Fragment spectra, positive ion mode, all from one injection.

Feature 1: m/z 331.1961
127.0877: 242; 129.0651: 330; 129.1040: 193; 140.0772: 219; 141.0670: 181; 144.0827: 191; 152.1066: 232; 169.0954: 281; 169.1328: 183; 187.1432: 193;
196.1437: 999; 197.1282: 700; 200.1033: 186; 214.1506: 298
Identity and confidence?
Ion C14H27N4O5+, likely [M+H]+ of C14H26N4O5; structure open. A better scan would help confirm this. Confidence 0.90. RT = 41 s.
Peaks:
- 200.1033 C8H14N3O3+
- 197.1282 C10H17N2O2+
- 196.1437 C10H18N3O+
- 187.1432 C9H19N2O2+
- 169.1328 C9H17N2O+
- 152.1066 C9H14NO+
- 141.0670 C6H9N2O2+
- 129.0651 C5H9N2O2+
- 127.0877 C6H11N2O+
Chance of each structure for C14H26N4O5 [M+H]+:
- Gln-Leu-Ala, CC(C)CC(NC(=O)C(N)CCC(N)=O)C(=O)NC(C)C(=O)O, p=36%
- Gln-Ile-Ala, CCC(C)C(NC(=O)C(N)CCC(N)=O)C(=O)NC(C)C(=O)O, p=9%
- not listed, p=55%

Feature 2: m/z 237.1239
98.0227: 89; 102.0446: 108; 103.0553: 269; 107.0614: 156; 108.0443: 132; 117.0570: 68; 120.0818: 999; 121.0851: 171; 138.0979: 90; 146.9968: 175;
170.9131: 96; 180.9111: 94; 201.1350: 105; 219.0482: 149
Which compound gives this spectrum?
Ion C12H17N2O3+, likely [M+H]+ of C12H16N2O3; structure open. Class: Carboxylic acids and derivatives. Confidence 0.74. RT = 46 s.
Peaks:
- 120.0818 C8H10N+
- 108.0443 C6H6NO+
- 107.0614 C6H7N2+
- 103.0553 C8H7+
- 98.0227 C4H4NO2+

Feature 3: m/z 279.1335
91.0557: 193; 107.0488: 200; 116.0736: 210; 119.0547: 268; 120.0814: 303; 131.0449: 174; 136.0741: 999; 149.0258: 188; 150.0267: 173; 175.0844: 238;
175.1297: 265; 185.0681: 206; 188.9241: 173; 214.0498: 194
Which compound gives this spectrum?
Tentative composition C14H19N2O4+. A better scan would help confirm this. Some main peaks are unassigned, so the spectrum may be mixed. RT = 56 s

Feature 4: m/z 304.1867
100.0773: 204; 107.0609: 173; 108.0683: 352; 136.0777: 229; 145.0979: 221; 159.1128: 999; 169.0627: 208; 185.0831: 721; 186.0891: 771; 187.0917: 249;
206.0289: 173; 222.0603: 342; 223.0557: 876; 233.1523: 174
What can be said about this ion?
No formula scored well. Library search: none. RT = 57 s

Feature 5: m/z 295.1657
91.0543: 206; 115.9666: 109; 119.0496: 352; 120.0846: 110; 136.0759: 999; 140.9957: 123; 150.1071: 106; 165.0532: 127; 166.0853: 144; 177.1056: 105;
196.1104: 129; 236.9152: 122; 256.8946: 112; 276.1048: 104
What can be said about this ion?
Ion C15H23N2O4+, likely [M+H]+ of C15H22N2O4; structure open. Class: Carboxylic acids and derivatives. Confidence 0.80. RT = 85 s.
Peaks:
- 166.0853 C9H12NO2+
- 165.0532 C9H9O3+
- 136.0759 C8H10NO+
- 119.0496 C8H7O+
- 91.0543 C7H7+

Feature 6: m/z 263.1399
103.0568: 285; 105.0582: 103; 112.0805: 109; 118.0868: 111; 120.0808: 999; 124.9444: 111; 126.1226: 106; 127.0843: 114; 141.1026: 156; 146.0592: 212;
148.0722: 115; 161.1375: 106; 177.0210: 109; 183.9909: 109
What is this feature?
Tentative composition C14H19N2O3+. A better scan would help confirm this. RT = 123 s

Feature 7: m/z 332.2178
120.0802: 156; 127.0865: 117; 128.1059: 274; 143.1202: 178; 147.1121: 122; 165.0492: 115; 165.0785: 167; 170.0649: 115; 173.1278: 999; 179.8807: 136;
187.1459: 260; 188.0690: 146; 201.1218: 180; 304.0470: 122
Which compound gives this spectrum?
Ion C15H30N3O5+, likely [M+H]+ of C15H29N3O5; structure open. A better scan would help confirm this. Confidence 0.88. RT = 142 s.
Peaks:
- 201.1218 C9H17N2O3+
- 173.1278 C8H17N2O2+
- 147.1121 C6H15N2O2+
- 128.1059 C7H14NO+
- 127.0865 C6H11N2O+
- 120.0802 C8H10N+

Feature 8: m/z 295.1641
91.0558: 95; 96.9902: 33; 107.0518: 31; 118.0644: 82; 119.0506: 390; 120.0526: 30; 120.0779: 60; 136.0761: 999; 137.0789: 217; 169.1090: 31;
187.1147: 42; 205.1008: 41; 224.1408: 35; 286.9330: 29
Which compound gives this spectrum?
Ion C15H23N2O4+, likely [M+H]+ of C15H22N2O4; structure open. Class: Carboxylic acids and derivatives. A better scan would help confirm this. Confidence 0.90. RT = 145 s.
Peaks:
- 136.0761 C8H10NO+
- 118.0644 C8H8N+

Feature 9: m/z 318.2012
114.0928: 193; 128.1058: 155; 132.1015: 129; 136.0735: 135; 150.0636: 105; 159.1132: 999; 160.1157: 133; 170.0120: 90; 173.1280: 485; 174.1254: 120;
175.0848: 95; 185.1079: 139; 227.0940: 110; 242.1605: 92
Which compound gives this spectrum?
Ion C14H28N3O5+, likely [M+H]+ of C14H27N3O5; structure open. Confidence 0.74. RT = 149 s.
Peaks:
- 185.1079 C12H13N2+
- 173.1280 C8H17N2O2+
- 159.1132 C7H15N2O2+
- 132.1015 C6H14NO2+
- 128.1058 C7H14NO+

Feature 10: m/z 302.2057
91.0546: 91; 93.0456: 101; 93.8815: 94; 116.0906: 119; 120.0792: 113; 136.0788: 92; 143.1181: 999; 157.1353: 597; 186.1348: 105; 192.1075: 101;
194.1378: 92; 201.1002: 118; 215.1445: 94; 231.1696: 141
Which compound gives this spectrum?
Ion C14H28N3O4+, likely [M+H]+ of C14H27N3O4; structure open. Confidence 0.78. RT = 155 s.
Peaks:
- 231.1696 C11H23N2O3+ (C3H5NO lost)
- 194.1378 C8H20NO4+
- 143.1181 C7H15N2O+
- 93.0456 C5H5N2+
- 91.0546 C7H7+
Chance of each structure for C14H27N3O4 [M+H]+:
- Val-Ala-Ile, CCC(C)C(NC(=O)C(C)NC(=O)C(N)C(C)C)C(=O)O, p=22%
- Gly-Ile-Ile, CCC(C)C(NC(=O)C(NC(=O)CN)C(C)CC)C(=O)O, p=6%
- Ala-Val-Ile, CCC(C)C(NC(=O)C(NC(=O)C(C)N)C(C)C)C(=O)O, p=5%
- Gly-Leu-Ile, CCC(C)C(NC(=O)C(CC(C)C)NC(=O)CN)C(=O)O, p=4%
- Ala-Val-Leu, CC(C)CC(NC(=O)C(NC(=O)C(C)N)C(C)C)C(=O)O, p=3%
- not listed, p=60%

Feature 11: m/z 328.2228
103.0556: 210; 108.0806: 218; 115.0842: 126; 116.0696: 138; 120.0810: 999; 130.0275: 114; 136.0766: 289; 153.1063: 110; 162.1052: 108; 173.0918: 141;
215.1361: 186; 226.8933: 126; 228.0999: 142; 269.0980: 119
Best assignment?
Fragments with one fitting formula: 136.0766 C8H10NO+, 120.0810 C8H10N+, 116.0696 C5H10NO2+, 108.0806 C7H10N+. No formula scored well. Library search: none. RT = 162 s

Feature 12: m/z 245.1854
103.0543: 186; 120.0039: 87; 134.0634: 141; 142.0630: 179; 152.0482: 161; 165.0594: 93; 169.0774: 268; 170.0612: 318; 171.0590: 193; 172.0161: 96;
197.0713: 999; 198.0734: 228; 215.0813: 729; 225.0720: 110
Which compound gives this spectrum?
Tentative composition C12H25N2O3+. A better scan would help confirm this. Some main peaks are unassigned, so the spectrum may be mixed. RT = 166 s

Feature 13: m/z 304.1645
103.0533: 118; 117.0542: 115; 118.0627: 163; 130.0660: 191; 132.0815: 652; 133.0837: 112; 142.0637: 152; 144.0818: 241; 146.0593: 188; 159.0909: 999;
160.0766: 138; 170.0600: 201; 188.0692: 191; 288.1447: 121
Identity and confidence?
Tentatively Val-trp, CC(C)C(N)C(=O)NC(Cc1c[nH]c2ccccc12)C(=O)O or a related isomer (C16H21N3O3, [M+H]+). Confidence 0.58. RT = 177 s.
Peaks:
- 188.0692 C11H10NO2+
- 170.0600 C11H8NO+
- 160.0766 C10H10NO+
- 159.0909 C10H11N2+
- 146.0593 C9H8NO+
- 144.0818 C10H10N+
- 132.0815 C9H10N+
- 130.0660 C9H8N+
- 117.0542 C5H9O3+
- 103.0533 C8H7+
Chance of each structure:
- tryptophylvaline, CC(C)C(NC(=O)C(N)Cc1c[nH]c2ccccc12)C(=O)O as [M+H]+, p=14%
- Val-trp, CC(C)C(N)C(=O)NC(Cc1c[nH]c2ccccc12)C(=O)O as [M+H]+, p=7%
- 2-(2-aminopentanoylamino)-3-(1H-indol-3-yl)propanoic acid, CCCC(N)C(=O)NC(Cc1c[nH]c2ccccc12)C(=O)O as [M+H]+, p=5%
- CC(=O)C=C(C)NC(Cc1c[nH]c2ccccc12)C(=O)O as [M+NH4]+, p=3%
- not listed, p=71%

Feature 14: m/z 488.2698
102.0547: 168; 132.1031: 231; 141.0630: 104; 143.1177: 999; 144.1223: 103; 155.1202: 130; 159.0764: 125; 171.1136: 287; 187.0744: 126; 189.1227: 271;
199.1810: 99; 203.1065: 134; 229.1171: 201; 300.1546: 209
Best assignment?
Tentative composition C21H38N5O8+. The call may need more than this one scan. Confidence 0.61. RT = 180 s.
Peaks:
- 300.1546 C13H22N3O5+
- 203.1065 C13H15O2+
- 199.1810 C11H23N2O+
- 189.1227 C8H17N2O3+
- 187.0744 C12H11O2+
- 171.1136 C8H15N2O2+
- 159.0764 C6H11N2O3+
- 143.1177 C7H15N2O+
- 132.1031 C6H14NO2+
- 102.0547 C4H8NO2+

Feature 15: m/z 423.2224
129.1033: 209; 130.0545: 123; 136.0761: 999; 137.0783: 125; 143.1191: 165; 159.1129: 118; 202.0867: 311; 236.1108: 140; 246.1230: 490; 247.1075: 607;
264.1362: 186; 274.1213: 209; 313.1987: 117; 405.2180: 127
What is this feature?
Tentative composition C20H31N4O6+. Confidence 0.58. RT = 184 s.
Peaks:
- 313.1987 C17H29O5+
- 247.1075 C13H15N2O3+
- 246.1230 C13H16N3O2+
- 202.0867 C12H12NO2+
- 159.1129 C7H15N2O2+
- 143.1191 C7H15N2O+
- 136.0761 C8H10NO+
- 129.1033 C6H13N2O+
Chance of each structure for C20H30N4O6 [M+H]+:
- COC(=O)C(NC(=O)CNC(=O)C(C)NC(=O)C(N)Cc1ccc(O)cc1)C(C)C, p=14%
- Gln-Tyr-Leu, CC(C)CC(NC(=O)C(Cc1ccc(O)cc1)NC(=O)C(N)CCC(N)=O)C(=O)O, p=3%
- not listed, p=83%

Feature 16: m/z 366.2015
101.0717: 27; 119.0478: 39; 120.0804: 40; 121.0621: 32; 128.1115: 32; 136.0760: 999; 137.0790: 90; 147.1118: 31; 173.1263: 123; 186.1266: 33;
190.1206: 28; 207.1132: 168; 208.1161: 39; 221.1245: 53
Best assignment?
Ion C18H28N3O5+, likely [M+H]+ of C18H27N3O5; structure open. Confidence 0.94. RT = 186 s.
Peaks:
- 207.1132 C11H15N2O2+
- 136.0760 C8H10NO+
- 120.0804 C8H10N+
Chance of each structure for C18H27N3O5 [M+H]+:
- Tyr-Ala-Leu, CC(C)CC(NC(=O)C(C)NC(=O)C(N)Cc1ccc(O)cc1)C(=O)O, p=7%
- Ala-Tyr-Leu, CC(C)CC(NC(=O)C(Cc1ccc(O)cc1)NC(=O)C(C)N)C(=O)O, p=3%
- not listed, p=90%

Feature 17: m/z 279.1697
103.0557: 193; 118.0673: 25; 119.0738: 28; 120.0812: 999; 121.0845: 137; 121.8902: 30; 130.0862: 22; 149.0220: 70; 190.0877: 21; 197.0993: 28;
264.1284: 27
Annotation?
Tentatively Phenylalanylisoleucine, CCC(C)C(NC(=O)C(N)Cc1ccccc1)C(=O)O or a related isomer (C15H22N2O3, [M+H]+). Class: Carboxylic acids and derivatives. A better scan would help confirm this. Confidence 0.54. RT = 186 s.
Peaks:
- 149.0220 C8H5O3+
- 120.0812 C8H10N+
Chance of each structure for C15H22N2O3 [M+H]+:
- H-Phe-Leu-OH, CC(C)CC(NC(=O)C(N)Cc1ccccc1)C(=O)O, p=7%
- Phenylalanylisoleucine, CCC(C)C(NC(=O)C(N)Cc1ccccc1)C(=O)O, p=4%
- not listed, p=89%

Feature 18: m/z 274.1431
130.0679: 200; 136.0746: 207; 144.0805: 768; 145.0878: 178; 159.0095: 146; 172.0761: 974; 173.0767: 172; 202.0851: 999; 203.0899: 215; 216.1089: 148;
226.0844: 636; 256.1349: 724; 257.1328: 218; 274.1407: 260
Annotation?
Ion C16H20NO3+, likely [M+H]+ of C16H19NO3; structure open. Confidence 0.76. RT = 188 s.
Peaks:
- 274.1407 precursor
- 256.1349 C16H18NO2+ (H2O lost)
- 226.0844 C14H12NO2+ (C2H8O lost)
- 202.0851 C12H12NO2+ (C4H8O lost)
- 172.0761 C11H10NO+
- 144.0805 C10H10N+
- 136.0746 C8H10NO+

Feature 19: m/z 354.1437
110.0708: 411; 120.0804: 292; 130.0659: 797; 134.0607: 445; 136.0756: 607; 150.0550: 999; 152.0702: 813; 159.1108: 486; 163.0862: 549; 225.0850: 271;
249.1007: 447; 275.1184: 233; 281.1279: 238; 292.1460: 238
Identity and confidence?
Ion C19H20N3O4+, likely [M+H]+ of C19H19N3O4; structure open. A better scan would help confirm this. Confidence 0.82. RT = 190 s.
Peaks:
- 292.1460 C18H18N3O+ (CH2O3 lost)
- 281.1279 C17H17N2O2+ (C2H3NO2 lost)
- 275.1184 C18H15N2O+ (CH5NO3 lost)
- 249.1007 C16H13N2O+
- 163.0862 C9H11N2O+
- 152.0702 C8H10NO2+
- 150.0550 C8H8NO2+
- 136.0756 C8H10NO+
- 134.0607 C8H8NO+
- 130.0659 C9H8N+
- 120.0804 C8H10N+
- 110.0708 C5H8N3+
Chance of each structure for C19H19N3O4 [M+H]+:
- Cc1ncc(CO)c(C2NC(C(=O)O)Cc3c2[nH]c2ccccc32)c1O, p=37%
- Cc1ncc(CO)c(C=NC(Cc2c[nH]c3ccccc23)C(=O)O)c1O, p=7%
- O=C(O)C1=CC(=CC=NC(Cc2c[nH]c3ccccc23)C(=O)O)CCN1, p=3%
- not listed, p=53%

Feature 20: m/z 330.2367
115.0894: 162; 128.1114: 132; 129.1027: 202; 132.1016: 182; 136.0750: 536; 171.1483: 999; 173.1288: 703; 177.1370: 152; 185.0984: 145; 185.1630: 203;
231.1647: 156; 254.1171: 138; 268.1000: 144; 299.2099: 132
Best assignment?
Tentative composition C16H32N3O4+. A better scan would help confirm this. RT = 192 s

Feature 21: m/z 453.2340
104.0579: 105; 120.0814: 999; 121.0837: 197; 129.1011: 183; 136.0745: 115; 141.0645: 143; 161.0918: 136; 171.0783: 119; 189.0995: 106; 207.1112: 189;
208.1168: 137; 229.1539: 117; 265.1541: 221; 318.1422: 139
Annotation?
Ion C21H33N4O7+, likely [M+H]+ of C21H32N4O7; structure open. Class: Polypeptides. A better scan would help confirm this. Confidence 0.89. RT = 198 s.
Peaks:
- 265.1541 C14H21N2O3+
- 229.1539 C11H21N2O3+
- 207.1112 C11H15N2O2+
- 161.0918 C6H13N2O3+
- 129.1011 C6H13N2O+
- 120.0814 C8H10N+
Chance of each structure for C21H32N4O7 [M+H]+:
- CC(C)C(NC(=O)C(Cc1ccccc1)NC(=O)C(CO)NC(=O)C(N)C(C)O)C(=O)O (in silico), p=17%
- not listed, p=83%

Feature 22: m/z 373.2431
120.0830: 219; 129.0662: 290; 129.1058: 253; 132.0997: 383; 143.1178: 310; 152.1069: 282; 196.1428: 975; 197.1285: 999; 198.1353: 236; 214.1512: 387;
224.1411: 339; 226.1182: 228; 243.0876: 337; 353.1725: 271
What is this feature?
Tentative composition C17H33N4O5+. Confidence 0.55. RT = 200 s.
Peaks:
- 226.1182 C10H16N3O3+
- 197.1285 C10H17N2O2+
- 196.1428 C10H18N3O+
- 152.1069 C9H14NO+
- 143.1178 C7H15N2O+
- 129.0662 C5H9N2O2+

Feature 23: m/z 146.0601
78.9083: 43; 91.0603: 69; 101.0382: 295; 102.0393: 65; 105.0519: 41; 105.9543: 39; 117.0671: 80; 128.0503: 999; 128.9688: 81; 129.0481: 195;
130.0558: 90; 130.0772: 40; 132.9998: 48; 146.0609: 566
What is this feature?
Ion formula C9H8NO+; adduct and structure open. Class: Isoquinolines and derivatives. A better scan would help confirm this. Confidence 0.98. RT = 205 s.
Peaks:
- 146.0609 precursor
- 128.0503 C9H6N+ (H2O lost)
- 101.0382 C8H5+ (CH3NO lost)

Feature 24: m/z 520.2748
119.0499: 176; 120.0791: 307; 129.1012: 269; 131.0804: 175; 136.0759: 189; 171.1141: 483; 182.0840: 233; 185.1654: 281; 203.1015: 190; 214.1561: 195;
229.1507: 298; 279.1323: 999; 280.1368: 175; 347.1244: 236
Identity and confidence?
Tentative composition C25H38N5O7+. A better scan would help confirm this. Confidence 0.72. RT = 210 s.
Peaks:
- 347.1244 C17H19N2O6+
- 214.1561 C10H20N3O2+
- 185.1654 C10H21N2O+
- 171.1141 C8H15N2O2+
- 136.0759 C8H10NO+
- 119.0499 C8H7O+

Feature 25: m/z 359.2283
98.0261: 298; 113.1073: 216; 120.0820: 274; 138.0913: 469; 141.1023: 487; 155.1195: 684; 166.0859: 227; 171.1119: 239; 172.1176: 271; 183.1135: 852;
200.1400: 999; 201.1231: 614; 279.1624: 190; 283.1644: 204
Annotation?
Tentatively Asn-Ile-Leu, CCC(C)C(NC(=O)C(N)CC(N)=O)C(=O)NC(CC(C)C)C(=O)O or a related isomer (C16H30N4O5, [M+H]+). Class: Polypeptides. Confidence 0.51. RT = 211 s.
Peaks:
- 283.1644 C14H23N2O4+ (C2H8N2O lost)
- 201.1231 C9H17N2O3+
- 200.1400 C9H18N3O2+
- 183.1135 C9H15N2O2+
- 171.1119 C8H15N2O2+
- 166.0859 C9H12NO2+
- 141.1023 C7H13N2O+
- 138.0913 C8H12NO+
- 120.0820 C8H10N+
- 113.1073 C6H13N2+

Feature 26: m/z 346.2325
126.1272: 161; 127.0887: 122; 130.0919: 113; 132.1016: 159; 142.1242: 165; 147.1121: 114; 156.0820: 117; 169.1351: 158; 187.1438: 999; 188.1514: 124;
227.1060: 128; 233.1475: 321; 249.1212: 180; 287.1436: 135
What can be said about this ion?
Tentative composition C16H32N3O5+. Confidence 0.53. RT = 211 s.
Peaks:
- 187.1438 C9H19N2O2+
- 156.0820 C11H10N+
- 147.1121 C6H15N2O2+
- 132.1016 C6H14NO2+
- 126.1272 C8H16N+
Chance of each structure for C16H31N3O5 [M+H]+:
- Thr-Leu-Leu, CC(C)CC(NC(=O)C(CC(C)C)NC(=O)C(N)C(C)O)C(=O)O, p=14%
- Thr-Ile-Ile, CCC(C)C(NC(=O)C(NC(=O)C(N)C(C)O)C(C)CC)C(=O)O, p=8%
- Thr-Leu-Ile, CCC(C)C(NC(=O)C(CC(C)C)NC(=O)C(N)C(C)O)C(=O)O, p=6%
- Thr-Ile-Leu, CCC(C)C(NC(=O)C(N)C(C)O)C(=O)NC(CC(C)C)C(=O)O, p=5%
- not listed, p=67%

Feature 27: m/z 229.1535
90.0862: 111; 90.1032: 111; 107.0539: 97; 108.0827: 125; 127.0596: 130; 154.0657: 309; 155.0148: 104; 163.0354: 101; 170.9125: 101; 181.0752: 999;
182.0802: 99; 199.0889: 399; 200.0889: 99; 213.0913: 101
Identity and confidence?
Fragments with one fitting formula: 90.1032 C3H12N3+. No formula scored well. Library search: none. RT = 212 s

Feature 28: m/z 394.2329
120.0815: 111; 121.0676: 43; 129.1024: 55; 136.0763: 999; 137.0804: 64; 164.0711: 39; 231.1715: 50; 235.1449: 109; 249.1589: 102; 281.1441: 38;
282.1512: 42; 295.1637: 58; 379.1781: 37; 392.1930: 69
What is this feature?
Tentatively Tyr-Leu-Val, CC(C)CC(NC(=O)C(N)Cc1ccc(O)cc1)C(=O)NC(C(=O)O)C(C)C or a related isomer (C20H31N3O5, [M+H]+). Confidence 0.51. RT = 212 s.
Peaks:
- 295.1637 C15H23N2O4+ (C5H9NO lost)
- 282.1512 C18H20NO2+
- 249.1589 C14H21N2O2+
- 235.1449 C13H19N2O2+
- 231.1715 C11H23N2O3+
- 136.0763 C8H10NO+
- 129.1024 C6H13N2O+
- 120.0815 C8H10N+

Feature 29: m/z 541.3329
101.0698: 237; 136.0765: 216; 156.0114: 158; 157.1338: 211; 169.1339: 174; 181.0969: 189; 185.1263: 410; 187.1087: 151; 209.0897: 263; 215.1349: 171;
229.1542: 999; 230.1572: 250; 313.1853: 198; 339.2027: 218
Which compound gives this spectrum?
Tentative composition C25H45N6O7+. The call may need more than this one scan. Confidence 0.67. RT = 214 s.
Peaks:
- 339.2027 C16H27N4O4+
- 229.1542 C11H21N2O3+
- 187.1087 C8H15N2O3+
- 181.0969 C9H13N2O2+
- 169.1339 C9H17N2O+
- 157.1338 C8H17N2O+
- 136.0765 C8H10NO+

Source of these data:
Organism or sample type: Homo sapiens
Instrument: maXis
Study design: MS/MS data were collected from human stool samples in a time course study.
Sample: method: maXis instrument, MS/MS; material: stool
Project: Human Stool Study from Human Stool
